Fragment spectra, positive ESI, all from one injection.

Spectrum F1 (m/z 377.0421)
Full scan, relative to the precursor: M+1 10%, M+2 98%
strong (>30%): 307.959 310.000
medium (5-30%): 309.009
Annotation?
Likely inorganic or metal-containing ion. A better scan would help confirm this. Confidence 0.78. Observed at 56.0 min. CE 35.

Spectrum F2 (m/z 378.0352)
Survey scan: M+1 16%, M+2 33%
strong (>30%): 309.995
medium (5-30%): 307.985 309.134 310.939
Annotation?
Likely inorganic or metal-containing ion. A better scan would help confirm this. Confidence 0.78. Observed at 56.1 min. CE 35.

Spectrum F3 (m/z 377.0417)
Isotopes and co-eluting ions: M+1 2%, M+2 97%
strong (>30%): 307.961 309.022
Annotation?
Likely inorganic or metal-containing ion. A better scan would help confirm this. Confidence 0.78. Observed at 56.1 min. CE 35.

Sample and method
Listed for the study as a whole: Jatropha curcas, blank sample
Acquired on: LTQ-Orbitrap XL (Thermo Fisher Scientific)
Sample: tissue: fruit; isolate: KDRI2022_SE15_JC0001; dev stage: stage 1 (female flower-buds); organism: Jatropha curcas
Title: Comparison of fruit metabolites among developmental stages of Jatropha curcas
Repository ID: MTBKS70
